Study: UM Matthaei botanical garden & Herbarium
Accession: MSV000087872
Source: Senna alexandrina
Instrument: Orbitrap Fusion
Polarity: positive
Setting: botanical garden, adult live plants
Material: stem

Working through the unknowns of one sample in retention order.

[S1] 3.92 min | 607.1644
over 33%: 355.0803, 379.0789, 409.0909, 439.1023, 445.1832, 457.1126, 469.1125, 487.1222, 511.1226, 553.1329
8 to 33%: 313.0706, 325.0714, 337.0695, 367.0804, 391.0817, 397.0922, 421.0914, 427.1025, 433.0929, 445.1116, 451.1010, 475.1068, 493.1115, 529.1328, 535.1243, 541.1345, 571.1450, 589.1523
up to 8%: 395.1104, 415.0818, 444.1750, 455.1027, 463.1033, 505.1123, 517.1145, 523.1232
Ion C28H31O15+, likely [M+H]+ of C28H30O15; structure open.

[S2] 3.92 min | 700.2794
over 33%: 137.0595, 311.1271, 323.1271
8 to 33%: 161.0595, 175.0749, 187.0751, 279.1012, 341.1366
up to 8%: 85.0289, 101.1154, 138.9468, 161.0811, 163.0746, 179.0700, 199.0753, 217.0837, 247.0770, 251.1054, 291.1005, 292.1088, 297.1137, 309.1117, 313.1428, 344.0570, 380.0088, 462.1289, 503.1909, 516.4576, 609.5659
Tentatively COc1cc(C2Oc3c(OC)cc(C=CCOC4OC(CO)C(O)C(O)C4O)cc3C2CO)ccc1OC1OC(CO)C(O)C(O)C1O or a related isomer (C32H42O16, [M+NH4]+). Class: 2-arylbenzofuran flavonoids. Confidence 0.53.
Peak formulas, by exact mass: 503.1909 = C26H31O10+ | 323.1271 = C20H19O4+ | 311.1271 = C19H19O4+ | 279.1012 = C18H15O3+ | 187.0751 = C12H11O2+ | 175.0749 = C11H11O2+ | 161.0595 = C10H9O2+ | 137.0595 = C8H9O2+

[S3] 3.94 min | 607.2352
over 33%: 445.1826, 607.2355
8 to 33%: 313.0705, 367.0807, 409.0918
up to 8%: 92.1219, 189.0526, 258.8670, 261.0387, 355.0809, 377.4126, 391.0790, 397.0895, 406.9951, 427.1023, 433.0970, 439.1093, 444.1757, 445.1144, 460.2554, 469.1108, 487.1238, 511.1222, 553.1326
Tentative composition C28H40NaO13+. This scan alone may not settle the call. Confidence 0.76.
Peak formulas, by exact mass: 607.2355 = C28H40NaO13+ (precursor) | 445.1826 = C22H30NaO8+ | 444.1757 = C22H29NaO8+• | 433.0970 = C17H21O13+ | 313.0705 = C17H13O6+ | 189.0526 = C9H10NaO3+

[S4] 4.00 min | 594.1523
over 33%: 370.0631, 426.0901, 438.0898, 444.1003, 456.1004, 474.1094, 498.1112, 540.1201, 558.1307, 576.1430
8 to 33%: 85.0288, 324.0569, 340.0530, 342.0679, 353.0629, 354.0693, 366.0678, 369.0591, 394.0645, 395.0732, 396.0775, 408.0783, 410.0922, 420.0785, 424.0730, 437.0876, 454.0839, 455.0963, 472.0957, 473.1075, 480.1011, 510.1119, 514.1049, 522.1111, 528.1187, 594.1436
Ion formula C27H29O15+; adduct and structure open. What was isolated is the M+1 isotope of that ion.

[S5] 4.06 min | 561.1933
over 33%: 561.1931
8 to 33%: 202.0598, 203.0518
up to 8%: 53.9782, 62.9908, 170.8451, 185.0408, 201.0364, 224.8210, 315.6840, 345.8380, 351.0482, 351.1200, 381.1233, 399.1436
Ion formula C26H34NaO12+; adduct and structure open. Class: Organooxygen compounds. Confidence 1.00.
Peak formulas, by exact mass: 561.1931 = C26H34NaO12+ (precursor) | 399.1436 = C22H23O7+ | 351.1200 = C19H20NaO5+ | 202.0598 = C10H11NaO3+• | 201.0364 = C6H10NaO6+

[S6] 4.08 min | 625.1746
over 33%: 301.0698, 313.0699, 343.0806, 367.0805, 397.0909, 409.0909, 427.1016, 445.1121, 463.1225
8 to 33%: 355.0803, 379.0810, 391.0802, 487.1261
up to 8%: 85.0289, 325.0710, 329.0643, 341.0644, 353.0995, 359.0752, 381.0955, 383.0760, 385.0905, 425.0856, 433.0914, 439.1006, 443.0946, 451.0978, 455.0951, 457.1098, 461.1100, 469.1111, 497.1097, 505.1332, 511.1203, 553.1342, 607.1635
Ion formula C28H33O16+; adduct and structure open.

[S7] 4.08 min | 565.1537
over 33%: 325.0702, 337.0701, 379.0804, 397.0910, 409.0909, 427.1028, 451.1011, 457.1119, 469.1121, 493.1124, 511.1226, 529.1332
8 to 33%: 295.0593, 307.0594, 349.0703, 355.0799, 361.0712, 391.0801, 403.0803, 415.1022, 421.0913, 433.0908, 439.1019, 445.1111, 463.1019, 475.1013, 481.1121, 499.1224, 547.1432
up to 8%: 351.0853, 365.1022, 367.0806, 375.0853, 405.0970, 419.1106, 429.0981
Ion formula C26H29O14+; adduct and structure open. Class: Flavonoids. Confidence 1.00.
Peak formulas, by exact mass: 529.1332 = C26H25O12+ loss of 2 H2O | 511.1226 = C26H23O11+ loss of 3 H2O | 493.1124 = C26H21O10+ loss of H8O4 | 481.1121 = C25H21O10+ loss of CH8O4 | 469.1121 = C24H21O10+ loss of C2H8O4 | 463.1019 = C25H19O9+ | 439.1019 = C23H19O9+ | 427.1028 = C22H19O9+ | 421.0913 = C23H17O8+ | 415.1022 = C21H19O9+ | 397.0910 = C21H17O8+ | 367.0806 = C20H15O7+ | 337.0701 = C19H13O6+ | 325.0702 = C18H13O6+ | 307.0594 = C18H11O5+

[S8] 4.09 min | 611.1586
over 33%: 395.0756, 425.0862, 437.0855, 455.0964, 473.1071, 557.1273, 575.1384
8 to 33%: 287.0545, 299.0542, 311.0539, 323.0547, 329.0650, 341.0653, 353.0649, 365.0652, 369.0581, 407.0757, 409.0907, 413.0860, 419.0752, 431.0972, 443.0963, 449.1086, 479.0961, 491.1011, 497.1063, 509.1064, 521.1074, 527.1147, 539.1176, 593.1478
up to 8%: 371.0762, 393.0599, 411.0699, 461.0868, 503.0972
Ion formula C27H31O16+; adduct and structure open.

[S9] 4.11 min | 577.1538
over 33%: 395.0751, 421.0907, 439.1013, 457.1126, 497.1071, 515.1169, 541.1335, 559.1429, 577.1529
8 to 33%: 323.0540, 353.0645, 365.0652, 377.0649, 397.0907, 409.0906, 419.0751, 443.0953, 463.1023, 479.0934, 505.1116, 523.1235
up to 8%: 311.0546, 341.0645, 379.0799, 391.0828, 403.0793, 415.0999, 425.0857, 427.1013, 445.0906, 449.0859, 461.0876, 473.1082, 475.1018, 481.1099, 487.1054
Ion formula C27H29O14+; adduct and structure open. This scan alone may not settle the call.

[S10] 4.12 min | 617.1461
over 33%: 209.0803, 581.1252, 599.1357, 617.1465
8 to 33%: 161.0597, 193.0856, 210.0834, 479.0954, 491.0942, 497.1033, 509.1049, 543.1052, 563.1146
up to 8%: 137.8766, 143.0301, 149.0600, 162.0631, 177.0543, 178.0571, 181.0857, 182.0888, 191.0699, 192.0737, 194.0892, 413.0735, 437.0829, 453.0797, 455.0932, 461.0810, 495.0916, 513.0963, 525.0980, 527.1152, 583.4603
Ion formula C27H30NaO15+; adduct and structure open.

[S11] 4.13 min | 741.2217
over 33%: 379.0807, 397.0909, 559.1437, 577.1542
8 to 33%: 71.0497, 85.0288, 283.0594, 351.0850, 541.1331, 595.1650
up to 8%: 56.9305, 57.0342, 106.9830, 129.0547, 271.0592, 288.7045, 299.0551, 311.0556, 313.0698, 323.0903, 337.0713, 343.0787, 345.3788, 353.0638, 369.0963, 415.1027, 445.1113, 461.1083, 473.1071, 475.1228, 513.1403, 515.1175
Ion C33H41O19+, likely [M+H]+ of C33H40O19; structure open. Class: Flavonoids. Confidence 1.00.
Peak formulas, by exact mass: 595.1650 = C27H31O15+ | 577.1542 = C27H29O14+ | 559.1437 = C27H27O13+ | 475.1228 = C23H23O11+ | 415.1027 = C21H19O9+ | 379.0807 = C21H15O7+ | 369.0963 = C20H17O7+ | 311.0556 = C17H11O6+ | 283.0594 = C16H11O5+ | 85.0288 = C4H5O2+ | 71.0497 = C4H7O+

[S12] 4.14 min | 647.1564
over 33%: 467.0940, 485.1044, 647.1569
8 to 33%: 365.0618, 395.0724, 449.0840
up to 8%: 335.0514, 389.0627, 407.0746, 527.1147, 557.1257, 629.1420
Ion formula C28H32NaO16+; adduct and structure open.

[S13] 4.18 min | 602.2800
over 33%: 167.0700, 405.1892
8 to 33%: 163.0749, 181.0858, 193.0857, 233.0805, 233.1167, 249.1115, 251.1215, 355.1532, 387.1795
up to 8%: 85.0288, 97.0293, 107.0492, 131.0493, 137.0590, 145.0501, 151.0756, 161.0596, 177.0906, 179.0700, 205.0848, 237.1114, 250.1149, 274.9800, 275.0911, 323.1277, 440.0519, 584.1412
Tentatively COc1cc(CC(CO)C(COC2OC(CO)C(O)C(O)C2O)Cc2cc(OC)c(O)c(OC)c2)cc(OC)c1O or a related isomer (C28H40O13, [M+NH4]+). Class: Lignan glycosides. Confidence 0.51.
Peak formulas, by exact mass: 323.1277 = C20H19O4+ | 249.1115 = C14H17O4+ | 233.1167 = C14H17O3+ | 233.0805 = C13H13O4+ | 193.0857 = C11H13O3+ | 181.0858 = C10H13O3+ | 179.0700 = C10H11O3+ | 177.0906 = C11H13O2+ | 167.0700 = C9H11O3+ | 163.0749 = C10H11O2+ | 161.0596 = C10H9O2+ | 151.0756 = C9H11O2+ | 85.0288 = C4H5O2+
Ranked candidates for C28H40O13 [M+NH4]+: COc1cc(CC(CO)C(COC2OC(CO)C(O)C(O)C2O)Cc2cc(OC)c(O)c(OC)c2)cc(OC)c1O 23% | COCC(Cc1cc(OC)c(O)c(OC)c1)C(COC1OC(CO)C(O)C(O)C1O)Cc1cc(O)c(O)c(OC)c1 4% | COc1cc(CC(CO)C(CO)Cc2cc(OC)c(OC3OC(CO)C(O)C(O)C3O)c(OC)c2)cc(OC)c1O 3% | other 70%

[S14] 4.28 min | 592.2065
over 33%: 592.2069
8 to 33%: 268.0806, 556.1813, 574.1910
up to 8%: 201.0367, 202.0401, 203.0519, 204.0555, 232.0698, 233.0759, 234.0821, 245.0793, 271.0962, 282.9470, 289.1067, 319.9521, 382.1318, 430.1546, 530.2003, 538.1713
Tentative composition C27H36NaO13+. What was isolated is the M+1 isotope of that ion.

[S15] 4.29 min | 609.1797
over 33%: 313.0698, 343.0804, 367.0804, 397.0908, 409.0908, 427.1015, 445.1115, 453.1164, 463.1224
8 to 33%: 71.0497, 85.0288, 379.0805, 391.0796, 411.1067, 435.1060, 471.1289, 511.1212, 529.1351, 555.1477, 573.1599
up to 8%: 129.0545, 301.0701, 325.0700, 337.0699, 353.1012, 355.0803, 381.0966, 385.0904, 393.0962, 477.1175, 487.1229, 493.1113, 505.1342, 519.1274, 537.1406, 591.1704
Ion formula C28H33O15+; adduct and structure open.

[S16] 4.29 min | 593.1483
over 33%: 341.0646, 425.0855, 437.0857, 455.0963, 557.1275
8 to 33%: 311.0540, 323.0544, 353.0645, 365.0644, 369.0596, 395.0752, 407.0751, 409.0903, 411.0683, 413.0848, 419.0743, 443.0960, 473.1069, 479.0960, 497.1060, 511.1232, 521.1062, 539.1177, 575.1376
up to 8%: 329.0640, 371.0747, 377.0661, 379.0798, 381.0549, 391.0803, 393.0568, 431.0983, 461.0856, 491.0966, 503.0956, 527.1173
Ion C27H29O15+, likely [M+H]+ of C27H28O15; structure open.
